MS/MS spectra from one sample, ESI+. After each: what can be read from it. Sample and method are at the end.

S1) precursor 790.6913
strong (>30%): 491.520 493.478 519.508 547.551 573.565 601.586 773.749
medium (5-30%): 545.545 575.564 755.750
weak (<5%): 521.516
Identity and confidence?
Tentative composition C49H92NO6+. This scan alone may not settle the call. Elutes at 1566 s.

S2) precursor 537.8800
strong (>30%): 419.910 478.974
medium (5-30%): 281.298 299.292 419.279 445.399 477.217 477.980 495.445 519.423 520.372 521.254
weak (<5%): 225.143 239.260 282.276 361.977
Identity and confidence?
Reads as inorganic or metal-containing ion. This scan alone may not settle the call. (p = 0.78). Elutes at 1567 s.

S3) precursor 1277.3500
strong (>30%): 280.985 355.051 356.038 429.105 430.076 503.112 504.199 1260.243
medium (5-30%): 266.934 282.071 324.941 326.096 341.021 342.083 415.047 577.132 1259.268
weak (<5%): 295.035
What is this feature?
Reads as siloxane background ion. This scan alone may not settle the call. (p = 0.92). Elutes at 1573 s.

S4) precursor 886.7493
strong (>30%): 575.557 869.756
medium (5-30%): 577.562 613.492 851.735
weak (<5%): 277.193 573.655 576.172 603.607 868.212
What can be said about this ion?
Tentative composition C55H100NO7+. This scan alone may not settle the call. Elutes at 1585 s.

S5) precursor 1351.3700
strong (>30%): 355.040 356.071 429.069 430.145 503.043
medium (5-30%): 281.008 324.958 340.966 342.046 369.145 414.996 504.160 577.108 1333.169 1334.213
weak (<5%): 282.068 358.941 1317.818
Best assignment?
Reads as siloxane background ion. This scan alone may not settle the call. (p = 0.93). Elutes at 1588 s.

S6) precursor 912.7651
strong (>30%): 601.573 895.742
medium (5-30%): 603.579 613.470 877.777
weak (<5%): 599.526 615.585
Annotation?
Tentative composition C57H102NO7+. Elutes at 1588 s.
Assigned peaks: 895.742 C57H99O7+; 601.573 C44H73+; 599.526 C36H71O6+

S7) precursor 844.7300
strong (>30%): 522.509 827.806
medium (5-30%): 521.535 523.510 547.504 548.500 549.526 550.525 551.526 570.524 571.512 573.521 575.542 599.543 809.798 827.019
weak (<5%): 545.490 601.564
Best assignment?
Composition C53H96NO6+; not identified further. The selected precursor is its M+2 isotope peak. Elutes at 1595 s.

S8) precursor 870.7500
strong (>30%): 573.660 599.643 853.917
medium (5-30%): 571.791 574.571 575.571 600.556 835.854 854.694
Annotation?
Tentative composition C55H100NO6+. This scan alone may not settle the call. Elutes at 1607 s.

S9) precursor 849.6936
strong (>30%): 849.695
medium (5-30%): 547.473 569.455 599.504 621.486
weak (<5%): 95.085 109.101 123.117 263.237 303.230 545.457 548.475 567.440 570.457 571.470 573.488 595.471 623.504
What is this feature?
Tentative composition C53H94NaO6+. Elutes at 1609 s.
Assigned peaks: 849.695 C53H94NaO6+ (precursor); 623.504 C41H67O4+; 621.486 C39H66NaO4+; 599.504 C39H67O4+; 573.488 C37H65O4+; 547.473 C35H63O4+; 545.457 C35H61O4+; 303.230 C18H32NaO2+; 263.237 C18H31O+; 123.117 C9H15+; 109.101 C8H13+; 95.085 C7H11+

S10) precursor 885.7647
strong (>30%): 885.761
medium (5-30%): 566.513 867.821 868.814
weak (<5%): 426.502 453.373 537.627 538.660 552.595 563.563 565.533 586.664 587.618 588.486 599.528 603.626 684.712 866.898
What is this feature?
Tentative composition C55H101N2O6+. Another ion of the same compound would help confirm this. Elutes at 1612 s.

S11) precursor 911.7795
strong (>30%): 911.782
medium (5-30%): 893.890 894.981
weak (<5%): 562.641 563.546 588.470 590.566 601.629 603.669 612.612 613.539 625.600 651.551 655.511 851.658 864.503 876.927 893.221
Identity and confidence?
Tentative composition C57H103N2O6+. Another ion of the same compound would help confirm this. Elutes at 1614 s.

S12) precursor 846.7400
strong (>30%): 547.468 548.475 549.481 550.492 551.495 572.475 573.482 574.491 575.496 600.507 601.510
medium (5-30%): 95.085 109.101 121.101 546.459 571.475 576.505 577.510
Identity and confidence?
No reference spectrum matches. No formula scored well. Fragments with one fitting formula: 121.101 C9H13+, 109.101 C8H13+, 95.085 C7H11+. Elutes at 1616 s.

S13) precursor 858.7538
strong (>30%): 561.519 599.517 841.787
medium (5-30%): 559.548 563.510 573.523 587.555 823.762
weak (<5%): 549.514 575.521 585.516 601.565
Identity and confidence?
Tentative composition C54H100NO6+. Some main peaks are unassigned, so the spectrum may be mixed. Elutes at 1624 s.

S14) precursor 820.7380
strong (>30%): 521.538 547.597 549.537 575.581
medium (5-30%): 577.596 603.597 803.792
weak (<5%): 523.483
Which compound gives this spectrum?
Composition C51H98NO6+; not identified further. This scan alone may not settle the call. Elutes at 1630 s.

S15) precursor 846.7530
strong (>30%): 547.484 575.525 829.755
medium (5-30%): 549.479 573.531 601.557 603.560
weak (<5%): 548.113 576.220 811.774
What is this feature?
Tentative composition C53H100NO6+. This scan alone may not settle the call. (p = 0.78). Elutes at 1632 s.
Assigned peaks: 829.755 C53H99NO5+•; 601.557 C40H73O3+; 575.525 C34H71O6+

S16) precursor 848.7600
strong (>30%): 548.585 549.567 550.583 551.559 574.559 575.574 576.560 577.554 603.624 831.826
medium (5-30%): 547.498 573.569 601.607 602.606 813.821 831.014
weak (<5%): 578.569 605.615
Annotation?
Composition C53H100NO6+; not identified further. The selected precursor is its M+2 isotope peak. Elutes at 1634 s.

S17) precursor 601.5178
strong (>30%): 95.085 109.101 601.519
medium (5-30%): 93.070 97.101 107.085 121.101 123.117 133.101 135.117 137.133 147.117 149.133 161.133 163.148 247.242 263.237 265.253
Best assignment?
Likely formula C39H70O5 ([M+H-H2O]+, ion C39H69O4+). (p = 0.85). Elutes at 1638 s.
Assigned peaks: 601.519 C39H69O4+ (precursor); 265.253 C18H33O+; 263.237 C18H31O+; 247.242 C18H31+; 163.148 C12H19+; 161.133 C12H17+; 149.133 C11H17+; 147.117 C11H15+; 137.133 C10H17+; 135.117 C10H15+; 133.101 C10H13+; 123.117 C9H15+; 121.101 C9H13+; 109.101 C8H13+; 107.085 C8H11+; 97.101 C7H13+; 95.085 C7H11+; 93.070 C7H9+

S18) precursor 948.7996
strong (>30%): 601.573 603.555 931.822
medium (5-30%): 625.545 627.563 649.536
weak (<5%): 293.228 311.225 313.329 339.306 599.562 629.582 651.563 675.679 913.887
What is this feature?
Tentative composition C61H106NO6+. Elutes at 1646 s.
Assigned peaks: 625.545 C41H71NO3+•; 603.555 C36H75O6+; 601.573 C44H73+; 339.306 C25H39+

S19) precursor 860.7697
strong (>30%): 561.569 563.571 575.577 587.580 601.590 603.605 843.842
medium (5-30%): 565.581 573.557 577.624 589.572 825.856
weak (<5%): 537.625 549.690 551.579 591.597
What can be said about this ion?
Tentative composition C54H102NO6+. Elutes at 1659 s.

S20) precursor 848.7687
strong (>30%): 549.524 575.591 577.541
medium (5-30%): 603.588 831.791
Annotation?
Composition C53H102NO6+; not identified further. This scan alone may not settle the call. (p = 0.97). Elutes at 1660 s.
Assigned peaks: 549.524 C36H69O3+

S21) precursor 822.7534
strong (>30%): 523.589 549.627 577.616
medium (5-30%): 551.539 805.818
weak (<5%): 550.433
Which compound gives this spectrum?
Tentative composition C51H100NO6+. This scan alone may not settle the call. Elutes at 1661 s.

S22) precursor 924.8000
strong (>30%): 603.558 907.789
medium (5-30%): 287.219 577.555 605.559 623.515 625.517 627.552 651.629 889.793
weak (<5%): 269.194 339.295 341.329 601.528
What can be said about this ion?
Composition C59H106NO6+; not identified further. This scan alone may not settle the call. (p = 0.98). Elutes at 1664 s.
Assigned peaks: 651.629 C42H83O4+; 625.517 C41H69O4+; 577.555 C38H73O3+

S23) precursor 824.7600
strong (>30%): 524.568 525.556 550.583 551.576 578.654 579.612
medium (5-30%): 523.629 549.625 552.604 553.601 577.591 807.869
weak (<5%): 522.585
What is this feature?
Tentative composition C51H100NO6+. The selected precursor is its M+2 isotope peak. Elutes at 1664 s.

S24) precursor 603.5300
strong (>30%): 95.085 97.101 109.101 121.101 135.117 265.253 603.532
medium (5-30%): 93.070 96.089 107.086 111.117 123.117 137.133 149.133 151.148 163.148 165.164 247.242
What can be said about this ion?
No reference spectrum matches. No formula scored well. Fragments with one fitting formula: 165.164 C12H21+, 163.148 C12H19+, 151.148 C11H19+, 149.133 C11H17+, 137.133 C10H17+, 135.117 C10H15+, 123.117 C9H15+, 121.101 C9H13+, 111.117 C8H15+, 109.101 C8H13+, 107.086 C8H11+, 97.101 C7H13+, 95.085 C7H11+, 93.070 C7H9+. Elutes at 1666 s.

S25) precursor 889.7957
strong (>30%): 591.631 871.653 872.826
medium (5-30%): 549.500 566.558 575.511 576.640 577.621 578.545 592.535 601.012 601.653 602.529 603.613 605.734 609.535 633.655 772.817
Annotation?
Tentative composition C55H105N2O6+. Another ion of the same compound would help confirm this. Elutes at 1668 s.

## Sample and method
Mass spectrometer: LTQ Velos ETD
Study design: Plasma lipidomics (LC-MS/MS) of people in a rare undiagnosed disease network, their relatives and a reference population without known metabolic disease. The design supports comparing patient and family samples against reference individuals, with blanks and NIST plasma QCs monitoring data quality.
Run type: pooled QC
Method: LC-MS/MS lipidomics positive mode
Title: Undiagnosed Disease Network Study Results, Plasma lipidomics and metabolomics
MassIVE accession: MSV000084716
